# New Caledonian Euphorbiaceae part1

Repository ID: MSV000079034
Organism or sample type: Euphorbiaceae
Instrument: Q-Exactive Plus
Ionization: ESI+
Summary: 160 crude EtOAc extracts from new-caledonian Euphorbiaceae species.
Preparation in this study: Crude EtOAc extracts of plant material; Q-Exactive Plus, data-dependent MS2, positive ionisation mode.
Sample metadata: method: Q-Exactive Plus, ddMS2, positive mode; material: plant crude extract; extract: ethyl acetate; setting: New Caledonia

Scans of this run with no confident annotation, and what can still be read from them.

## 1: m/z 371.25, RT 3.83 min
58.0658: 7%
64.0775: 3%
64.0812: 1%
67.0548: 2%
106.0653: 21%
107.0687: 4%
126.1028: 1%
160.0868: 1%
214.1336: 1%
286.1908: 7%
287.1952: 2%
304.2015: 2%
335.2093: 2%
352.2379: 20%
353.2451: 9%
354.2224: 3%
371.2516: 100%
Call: By mass alone: 160.0868 C9H10N3+, 106.0653 C7H8N+, 67.0548 C5H7+, 58.0658 C3H8N+. No formula scored well. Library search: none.

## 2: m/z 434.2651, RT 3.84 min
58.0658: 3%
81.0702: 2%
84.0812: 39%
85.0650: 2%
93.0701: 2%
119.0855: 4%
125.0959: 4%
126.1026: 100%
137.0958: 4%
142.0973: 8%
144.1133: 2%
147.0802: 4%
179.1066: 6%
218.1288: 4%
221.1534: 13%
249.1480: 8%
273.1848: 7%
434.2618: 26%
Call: By mass alone: 142.0973 C6H12N3O+, 84.0812 C5H10N+. No formula scored well. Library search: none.

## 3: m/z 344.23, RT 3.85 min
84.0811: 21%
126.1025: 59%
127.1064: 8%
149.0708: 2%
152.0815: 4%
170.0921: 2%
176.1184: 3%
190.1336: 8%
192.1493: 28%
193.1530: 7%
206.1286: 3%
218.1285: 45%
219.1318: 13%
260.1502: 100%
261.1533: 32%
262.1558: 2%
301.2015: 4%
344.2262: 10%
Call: By mass alone: 84.0811 C5H10N+. No formula scored well. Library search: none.

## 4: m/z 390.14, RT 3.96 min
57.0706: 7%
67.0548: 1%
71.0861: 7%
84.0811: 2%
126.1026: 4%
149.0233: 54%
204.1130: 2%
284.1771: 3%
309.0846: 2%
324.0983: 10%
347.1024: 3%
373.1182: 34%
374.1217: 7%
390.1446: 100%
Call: By mass alone: 71.0861 C5H11+. No formula scored well. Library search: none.

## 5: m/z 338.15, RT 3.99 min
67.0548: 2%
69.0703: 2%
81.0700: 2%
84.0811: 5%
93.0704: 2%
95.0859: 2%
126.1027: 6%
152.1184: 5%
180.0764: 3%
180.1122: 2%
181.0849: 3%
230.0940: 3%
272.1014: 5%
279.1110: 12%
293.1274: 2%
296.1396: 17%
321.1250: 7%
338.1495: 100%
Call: By mass alone: 152.1184 C8H14N3+, 95.0859 C7H11+, 93.0704 C7H9+, 84.0811 C5H10N+, 81.0700 C6H9+, 69.0703 C5H9+, 67.0548 C5H7+. No formula scored well. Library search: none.

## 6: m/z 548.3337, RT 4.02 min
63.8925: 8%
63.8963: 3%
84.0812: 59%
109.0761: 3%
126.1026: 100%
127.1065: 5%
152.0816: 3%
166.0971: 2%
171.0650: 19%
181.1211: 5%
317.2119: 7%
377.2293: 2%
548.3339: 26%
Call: By mass alone: 84.0812 C5H10N+. No formula scored well. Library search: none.

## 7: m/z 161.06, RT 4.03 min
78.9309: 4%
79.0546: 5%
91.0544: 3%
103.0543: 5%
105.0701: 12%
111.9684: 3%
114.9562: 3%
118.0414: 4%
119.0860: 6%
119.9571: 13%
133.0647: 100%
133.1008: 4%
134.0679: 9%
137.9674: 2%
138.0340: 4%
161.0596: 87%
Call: By mass alone: 105.0701 C8H9+, 103.0543 C8H7+. No formula scored well. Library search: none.

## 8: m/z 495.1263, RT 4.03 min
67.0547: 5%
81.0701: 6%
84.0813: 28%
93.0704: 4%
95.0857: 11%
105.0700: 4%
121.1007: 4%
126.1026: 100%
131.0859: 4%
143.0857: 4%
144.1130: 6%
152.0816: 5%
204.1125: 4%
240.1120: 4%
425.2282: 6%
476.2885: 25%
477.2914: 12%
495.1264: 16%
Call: By mass alone: 144.1130 C6H14N3O+, 95.0857 C7H11+, 84.0813 C5H10N+, 81.0701 C6H9+. No formula scored well. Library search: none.
